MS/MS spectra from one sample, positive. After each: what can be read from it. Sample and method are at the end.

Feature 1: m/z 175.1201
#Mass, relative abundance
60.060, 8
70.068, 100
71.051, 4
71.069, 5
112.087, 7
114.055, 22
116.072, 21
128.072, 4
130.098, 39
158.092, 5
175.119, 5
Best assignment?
[M+H]+ of C6H14N4O2, probably Arginine, NC(N)=NCCCC(N)C(=O)O. Some main peaks are unassigned, so the spectrum may be mixed. RT = 15 s

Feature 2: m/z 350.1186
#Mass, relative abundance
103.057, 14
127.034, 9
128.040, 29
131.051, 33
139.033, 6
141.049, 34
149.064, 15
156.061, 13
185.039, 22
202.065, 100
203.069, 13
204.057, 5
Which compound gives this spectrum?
Tentative composition C16H20N3O4S+. RT = 26 s.
Annotated peaks: 127.034 = C5H7N2S+ | 131.051 = C9H7O+ | 139.033 = C6H7N2S+ | 141.049 = C6H9N2S+ | 149.064 = C6H13O2S+ | 156.061 = C6H10N3S+ | 202.065 = C12H10O3+•

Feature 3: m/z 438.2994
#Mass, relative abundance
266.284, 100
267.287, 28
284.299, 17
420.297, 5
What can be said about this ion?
Composition C21H45NO6P+; not identified further. A better scan would help confirm this. RT = 431 s

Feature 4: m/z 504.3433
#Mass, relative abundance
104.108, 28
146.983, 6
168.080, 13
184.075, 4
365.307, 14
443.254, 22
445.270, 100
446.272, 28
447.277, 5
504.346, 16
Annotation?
Tentatively the lipid LPC O-16:0 (C24H52NO6P, [M+Na]+). RT = 432 s.
Annotated peaks: 104.108 = C5H14NO+ | 146.983 = C2H5NaO4P+ | 445.270 = C21H43NaO6P+ | 504.346 = C24H52NNaO6P+ (precursor)

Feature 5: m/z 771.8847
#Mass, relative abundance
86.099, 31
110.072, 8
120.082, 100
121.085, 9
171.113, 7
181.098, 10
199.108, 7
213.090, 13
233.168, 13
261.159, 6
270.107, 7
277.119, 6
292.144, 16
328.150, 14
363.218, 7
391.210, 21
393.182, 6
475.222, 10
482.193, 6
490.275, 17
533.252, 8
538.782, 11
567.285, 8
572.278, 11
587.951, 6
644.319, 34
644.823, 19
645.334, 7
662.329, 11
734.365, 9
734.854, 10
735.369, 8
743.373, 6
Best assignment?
By mass alone: 120.082 C8H10N+, 110.072 C5H8N3+. Often a marker: 120.082 (phenylalanine immonium); isomers are possible. Formula: undetermined. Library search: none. RT = 279 s

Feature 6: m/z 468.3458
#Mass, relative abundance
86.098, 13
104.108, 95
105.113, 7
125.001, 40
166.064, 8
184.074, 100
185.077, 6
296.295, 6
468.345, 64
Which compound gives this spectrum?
Tentative formulas, best first: C23H51NO6P+ 0.81. Top candidate: [M+H]+ of C23H50NO6P. Under C23H51NO6P+: fragment formulas: 184.074 C5H15NO4P+, 166.064 C5H13NO3P+, 125.001 C2H6O4P+, 104.108 C5H14NO+. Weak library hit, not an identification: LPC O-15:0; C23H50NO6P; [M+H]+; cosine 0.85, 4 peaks. RT = 412 s

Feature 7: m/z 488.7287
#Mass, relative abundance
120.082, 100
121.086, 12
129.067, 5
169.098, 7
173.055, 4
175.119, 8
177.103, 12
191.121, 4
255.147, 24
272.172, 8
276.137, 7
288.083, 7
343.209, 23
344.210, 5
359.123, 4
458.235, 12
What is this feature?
By mass alone: 129.067 C5H9N2O2+, 120.082 C8H10N+. Often a marker: 120.082 (phenylalanine immonium); isomers are possible. Formula: undetermined. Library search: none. RT = 178 s

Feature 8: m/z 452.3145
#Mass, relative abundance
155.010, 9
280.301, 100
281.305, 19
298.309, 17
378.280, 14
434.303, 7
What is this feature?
Probably LPE O-17:1, C22H46NO6P, as [M+H]+. A better scan would help confirm this. RT = 442 s.
Annotated peaks: 280.301 = C19H38N+ | 378.280 = C19H41NO4P+

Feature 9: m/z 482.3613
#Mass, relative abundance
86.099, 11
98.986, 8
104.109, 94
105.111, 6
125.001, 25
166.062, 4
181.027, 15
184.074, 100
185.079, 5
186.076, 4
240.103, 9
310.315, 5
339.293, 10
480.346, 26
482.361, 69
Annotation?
Probably LPC O-16:0, C24H52NO6P, as [M+H]+. RT = 435 s.
Annotated peaks: 98.986 = H4O4P+ | 125.001 = C2H6O4P+ | 181.027 = C5H10O5P+ | 184.074 = C5H15NO4P+ | 339.293 = C21H39O3+ | 482.361 = C24H53NO6P+ (precursor)

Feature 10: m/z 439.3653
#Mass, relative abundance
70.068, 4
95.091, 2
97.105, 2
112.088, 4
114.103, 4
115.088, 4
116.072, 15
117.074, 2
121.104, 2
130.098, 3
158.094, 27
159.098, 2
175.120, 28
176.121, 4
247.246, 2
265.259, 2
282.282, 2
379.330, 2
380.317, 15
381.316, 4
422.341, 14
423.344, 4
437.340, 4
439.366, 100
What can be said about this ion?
Tentatively the lipid FA 18:1 amide of arginine (C24H46N4O3, [M+H]+). RT = 419 s.
Annotated peaks: 112.088 = C5H10N3+ | 114.103 = C5H12N3+ | 115.088 = C5H11N2O+ | 116.072 = C5H10NO2+ | 130.098 = C5H12N3O+ | 158.094 = C6H12N3O2+ | 175.120 = C6H15N4O2+ | 282.282 = C18H36NO+ | 381.316 = C22H41N2O3+ | 422.341 = C24H44N3O3+ | 439.366 = C24H47N4O3+ (precursor)

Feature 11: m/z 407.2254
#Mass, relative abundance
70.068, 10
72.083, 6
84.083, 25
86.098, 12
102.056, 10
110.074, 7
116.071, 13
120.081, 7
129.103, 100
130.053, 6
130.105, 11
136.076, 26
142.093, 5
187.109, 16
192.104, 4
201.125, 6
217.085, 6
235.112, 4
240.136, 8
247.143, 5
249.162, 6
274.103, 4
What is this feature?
By mass alone: 116.071 C5H10NO2+, 102.056 C4H8NO2+, 86.098 C5H12N+. Formula: undetermined. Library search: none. RT = 212 s

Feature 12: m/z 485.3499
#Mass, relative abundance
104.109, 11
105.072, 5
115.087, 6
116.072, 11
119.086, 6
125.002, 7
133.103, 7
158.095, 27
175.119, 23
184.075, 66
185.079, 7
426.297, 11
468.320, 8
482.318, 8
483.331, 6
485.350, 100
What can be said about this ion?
By mass alone: 133.103 C10H13+, 119.086 C9H11+, 116.072 C5H10NO2+, 115.087 C5H11N2O+. Formula: undetermined. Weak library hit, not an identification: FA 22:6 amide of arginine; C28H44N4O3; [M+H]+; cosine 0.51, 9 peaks. RT = 405 s

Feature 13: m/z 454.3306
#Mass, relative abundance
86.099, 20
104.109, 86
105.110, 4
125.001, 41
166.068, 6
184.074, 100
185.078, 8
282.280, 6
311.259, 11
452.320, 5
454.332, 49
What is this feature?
Probably LPC O-14:0, C22H48NO6P, as [M+H]+. A better scan would help confirm this. RT = 394 s.
Annotated peaks: 125.001 = C2H6O4P+ | 184.074 = C5H15NO4P+ | 282.280 = C18H36NO+ | 311.259 = C19H35O3+ | 454.332 = C22H49NO6P+ (precursor)

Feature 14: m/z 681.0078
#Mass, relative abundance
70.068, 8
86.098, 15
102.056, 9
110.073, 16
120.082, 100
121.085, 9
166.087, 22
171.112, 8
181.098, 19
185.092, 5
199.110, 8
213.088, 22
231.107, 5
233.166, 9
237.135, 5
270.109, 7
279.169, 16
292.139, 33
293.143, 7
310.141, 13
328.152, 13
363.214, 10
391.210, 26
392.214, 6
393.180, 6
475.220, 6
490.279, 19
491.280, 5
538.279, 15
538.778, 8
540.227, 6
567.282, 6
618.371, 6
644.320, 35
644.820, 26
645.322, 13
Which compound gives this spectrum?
By mass alone: 120.082 C8H10N+, 102.056 C4H8NO2+. Often a marker: 120.082 (phenylalanine immonium); isomers are possible. Formula: undetermined. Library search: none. RT = 259 s

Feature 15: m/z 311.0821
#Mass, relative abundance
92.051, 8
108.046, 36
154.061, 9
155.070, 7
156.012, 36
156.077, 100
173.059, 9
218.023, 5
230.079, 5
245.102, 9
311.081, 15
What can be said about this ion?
[M+H]+ of C12H14N4O4S, probably Sulfadimethoxine, COc1cc(NS(=O)(=O)c2ccc(N)cc2)nc(OC)n1. Class: Benzene and substituted derivatives. RT = 262 s.
Candidates for C12H14N4O4S [M+H]+, with the chance of each: Sulfadimethoxine, COc1cc(NS(=O)(=O)c2ccc(N)cc2)nc(OC)n1, p=0.78 | sulphamoprine, COc1cc(OC)nc(NS(=O)(=O)c2ccc(N)cc2)n1, p=0.09 | Sulfadoxine, COc1ncnc(NS(=O)(=O)c2ccc(N)cc2)c1OC, p=0.05 | none of these, p=0.08
Annotated peaks: 92.051 = C6H6N+ from *c1ccc(N)cc1 | 108.046 = C6H6NO+ | 156.012 = C6H6NO2S+ from *S(=O)(=O)c1ccc(N)cc1 | 156.077 = C6H10N3O2+ from *Nc1cc(OC)nc(OC)n1 | 311.081 = C12H15N4O4S+ (precursor)

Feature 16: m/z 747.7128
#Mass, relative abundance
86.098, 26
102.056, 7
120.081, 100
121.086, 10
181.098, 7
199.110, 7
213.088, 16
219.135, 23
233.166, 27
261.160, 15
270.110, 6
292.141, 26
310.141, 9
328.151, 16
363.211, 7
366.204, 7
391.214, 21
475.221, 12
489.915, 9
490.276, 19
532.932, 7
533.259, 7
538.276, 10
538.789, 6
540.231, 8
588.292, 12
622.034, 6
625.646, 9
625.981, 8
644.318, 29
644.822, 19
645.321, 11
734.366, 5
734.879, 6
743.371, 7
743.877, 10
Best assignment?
By mass alone: 120.081 C8H10N+, 102.056 C4H8NO2+. Often a marker: 120.081 (phenylalanine immonium); isomers are possible. Formula: undetermined. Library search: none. RT = 264 s

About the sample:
Source given for the study: food metagenome
Mass spectrometer: maXis
Material: food and beverage
Method: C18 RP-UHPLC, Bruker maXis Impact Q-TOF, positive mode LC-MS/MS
Extract: ethanol
Project: Global Foodomics dataset 3500
